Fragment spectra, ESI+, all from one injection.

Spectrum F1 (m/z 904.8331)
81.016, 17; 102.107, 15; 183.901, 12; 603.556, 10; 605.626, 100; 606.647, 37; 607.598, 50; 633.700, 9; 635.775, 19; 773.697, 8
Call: Tentative composition C57H110NO6+. Observed at 2852 s.

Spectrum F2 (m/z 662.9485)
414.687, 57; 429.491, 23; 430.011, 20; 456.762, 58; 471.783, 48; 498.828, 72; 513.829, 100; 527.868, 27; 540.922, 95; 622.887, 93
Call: Likely inorganic or metal-containing ion. (p = 0.65). Observed at 2853 s.

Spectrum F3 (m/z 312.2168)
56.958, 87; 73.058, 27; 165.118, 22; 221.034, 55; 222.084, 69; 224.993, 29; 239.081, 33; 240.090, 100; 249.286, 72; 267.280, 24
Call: Tentative composition C17H30NO4+. Much of the strong signal is not assigned to this ion. Observed at 2854 s.

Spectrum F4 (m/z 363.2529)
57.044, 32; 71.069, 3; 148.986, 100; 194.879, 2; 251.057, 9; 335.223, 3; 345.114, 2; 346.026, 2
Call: Composition C22H35O4+; not identified further. A better scan would help confirm this. Much of the strong signal is not assigned to this ion. Observed at 2853 s.

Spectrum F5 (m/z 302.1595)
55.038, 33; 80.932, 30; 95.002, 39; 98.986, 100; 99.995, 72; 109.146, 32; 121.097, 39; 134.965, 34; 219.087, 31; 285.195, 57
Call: Composition C14H24NO6+; not identified further. A better scan would help confirm this. Much of the strong signal is not assigned to this ion. Observed at 2856 s.

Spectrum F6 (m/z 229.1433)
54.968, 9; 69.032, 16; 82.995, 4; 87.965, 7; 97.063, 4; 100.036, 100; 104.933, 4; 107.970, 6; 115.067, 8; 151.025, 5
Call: Tentative composition C12H21O4+. Another ion of the same compound would help confirm this. Much of the strong signal is not assigned to this ion. Observed at 2855 s.

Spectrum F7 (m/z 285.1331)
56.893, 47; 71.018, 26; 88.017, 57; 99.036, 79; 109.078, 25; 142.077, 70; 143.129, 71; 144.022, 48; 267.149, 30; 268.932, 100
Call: No annotation. Observed at 2854 s.

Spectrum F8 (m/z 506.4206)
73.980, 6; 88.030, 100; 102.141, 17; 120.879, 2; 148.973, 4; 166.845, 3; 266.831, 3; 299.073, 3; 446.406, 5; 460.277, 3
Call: Tentative composition C31H56NO4+. (p = 0.54). Observed at 2855 s.
Annotated peaks: 88.030 = C7H4+•

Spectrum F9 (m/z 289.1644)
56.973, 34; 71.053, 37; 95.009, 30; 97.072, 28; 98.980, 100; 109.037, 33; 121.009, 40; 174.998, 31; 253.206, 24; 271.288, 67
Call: Not annotated. Observed at 2856 s.

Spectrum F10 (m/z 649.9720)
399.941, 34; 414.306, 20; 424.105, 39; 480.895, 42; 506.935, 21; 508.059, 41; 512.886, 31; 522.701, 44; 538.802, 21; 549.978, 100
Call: Likely inorganic or metal-containing ion. (p = 0.65). Observed at 2853 s.

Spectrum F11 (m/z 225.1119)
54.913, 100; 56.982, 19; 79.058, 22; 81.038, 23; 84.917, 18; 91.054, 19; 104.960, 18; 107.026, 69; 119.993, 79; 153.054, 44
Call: Composition C12H17O4+; not identified further. A better scan would help confirm this. Much of the strong signal is not assigned to this ion. Observed at 2853 s.

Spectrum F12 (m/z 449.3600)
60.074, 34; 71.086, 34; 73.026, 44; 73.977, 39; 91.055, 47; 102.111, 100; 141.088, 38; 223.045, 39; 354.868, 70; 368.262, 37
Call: Composition C26H50NaO4+; not identified further. Another ion of the same compound would help confirm this. Much of the strong signal is not assigned to this ion. Observed at 2854 s.

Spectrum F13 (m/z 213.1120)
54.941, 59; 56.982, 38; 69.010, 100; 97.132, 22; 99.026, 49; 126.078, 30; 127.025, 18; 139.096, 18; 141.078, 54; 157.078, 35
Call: Tentative composition C11H17O4+. A better scan would help confirm this. Much of the strong signal is not assigned to this ion. Observed at 2854 s.

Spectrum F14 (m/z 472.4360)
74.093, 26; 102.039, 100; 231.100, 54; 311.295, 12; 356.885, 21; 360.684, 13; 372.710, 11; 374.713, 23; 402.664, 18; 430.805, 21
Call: Tentative composition C28H58NO4+. Much of the strong signal is not assigned to this ion. Observed at 2855 s.

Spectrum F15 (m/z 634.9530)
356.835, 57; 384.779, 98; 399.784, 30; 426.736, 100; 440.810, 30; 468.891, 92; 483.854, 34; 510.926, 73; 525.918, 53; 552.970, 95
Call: Likely inorganic or metal-containing ion. (p = 0.65). Observed at 2855 s.

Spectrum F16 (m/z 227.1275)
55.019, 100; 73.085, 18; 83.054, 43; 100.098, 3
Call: Composition C12H19O4+; not identified further. A better scan would help confirm this. Observed at 2853 s.

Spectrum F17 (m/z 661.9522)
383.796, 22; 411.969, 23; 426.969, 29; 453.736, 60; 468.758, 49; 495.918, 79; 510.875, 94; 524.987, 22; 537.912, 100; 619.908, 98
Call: Likely inorganic or metal-containing ion. (p = 0.65). Observed at 2856 s.

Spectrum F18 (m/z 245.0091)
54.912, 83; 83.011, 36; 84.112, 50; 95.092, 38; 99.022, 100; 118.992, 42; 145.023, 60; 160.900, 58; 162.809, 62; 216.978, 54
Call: Mass differences fit C2H4 to 216.978. Observed at 2855 s.

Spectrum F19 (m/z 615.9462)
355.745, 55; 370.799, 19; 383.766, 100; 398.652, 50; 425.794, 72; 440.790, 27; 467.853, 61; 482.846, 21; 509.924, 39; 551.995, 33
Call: Likely inorganic or metal-containing ion. (p = 0.65). Observed at 2852 s.

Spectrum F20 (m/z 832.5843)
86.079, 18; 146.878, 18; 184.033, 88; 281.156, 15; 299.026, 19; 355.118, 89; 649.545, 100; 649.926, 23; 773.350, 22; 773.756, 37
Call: Tentative composition C48H83NO8P+. A better scan would help confirm this. Observed at 2856 s.

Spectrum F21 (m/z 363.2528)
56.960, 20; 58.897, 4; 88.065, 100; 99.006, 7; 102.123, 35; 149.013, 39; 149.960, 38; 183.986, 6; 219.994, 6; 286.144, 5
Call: Tentative composition C22H35O4+. Much of the strong signal is not assigned to this ion. Observed at 2855 s.

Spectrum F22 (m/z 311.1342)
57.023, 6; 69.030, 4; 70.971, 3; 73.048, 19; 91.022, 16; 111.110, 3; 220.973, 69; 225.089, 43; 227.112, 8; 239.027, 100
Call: Likely siloxane background ion. A better scan would help confirm this. (p = 0.93). Observed at 2856 s.

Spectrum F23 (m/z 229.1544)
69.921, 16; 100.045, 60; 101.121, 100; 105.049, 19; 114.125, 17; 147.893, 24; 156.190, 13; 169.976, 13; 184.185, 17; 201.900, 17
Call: Tentative composition C11H21N2O3+. A better scan would help confirm this. Much of the strong signal is not assigned to this ion. Observed at 2854 s.

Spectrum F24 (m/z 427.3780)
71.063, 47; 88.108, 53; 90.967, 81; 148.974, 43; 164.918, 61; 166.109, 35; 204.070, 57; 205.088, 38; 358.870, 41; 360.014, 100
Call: Composition C26H51O4+; not identified further. A better scan would help confirm this. Much of the strong signal is not assigned to this ion. Observed at 2853 s.

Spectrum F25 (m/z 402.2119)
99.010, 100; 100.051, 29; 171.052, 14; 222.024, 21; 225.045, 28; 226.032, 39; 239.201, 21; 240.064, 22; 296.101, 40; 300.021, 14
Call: Likely siloxane background ion. A better scan would help confirm this. (p = 0.93). Observed at 2853 s.

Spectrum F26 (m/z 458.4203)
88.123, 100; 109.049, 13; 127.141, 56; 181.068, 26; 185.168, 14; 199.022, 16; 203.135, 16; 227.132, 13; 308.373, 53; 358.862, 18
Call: Tentative composition C27H56NO4+. A better scan would help confirm this. Much of the strong signal is not assigned to this ion. Observed at 2855 s.

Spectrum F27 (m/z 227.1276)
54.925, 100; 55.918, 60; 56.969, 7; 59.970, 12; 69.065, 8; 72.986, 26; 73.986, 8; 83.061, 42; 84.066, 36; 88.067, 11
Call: Composition C12H19O4+; not identified further. A better scan would help confirm this. Much of the strong signal is not assigned to this ion. Observed at 2854 s.

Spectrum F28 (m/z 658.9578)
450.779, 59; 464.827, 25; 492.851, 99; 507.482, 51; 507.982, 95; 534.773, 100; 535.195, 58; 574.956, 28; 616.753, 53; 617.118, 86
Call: Likely inorganic or metal-containing ion. (p = 0.65). Observed at 2854 s.

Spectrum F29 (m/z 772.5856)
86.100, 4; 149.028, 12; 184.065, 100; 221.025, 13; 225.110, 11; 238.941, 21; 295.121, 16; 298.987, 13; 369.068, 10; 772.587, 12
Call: Tentative composition C43H83NO8P+. A better scan would help confirm this. (p = 0.72). Observed at 2852 s.

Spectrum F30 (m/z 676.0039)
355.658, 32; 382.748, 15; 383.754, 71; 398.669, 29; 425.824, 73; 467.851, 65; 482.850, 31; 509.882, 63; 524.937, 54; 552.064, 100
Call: Likely inorganic or metal-containing ion. (p = 0.65). Observed at 2855 s.

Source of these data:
Source: Homo sapiens
MS platform: Orbitrap Eclipse
Material: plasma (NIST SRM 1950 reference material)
Method: MS/MS in quadrupole linear ion trap
Study: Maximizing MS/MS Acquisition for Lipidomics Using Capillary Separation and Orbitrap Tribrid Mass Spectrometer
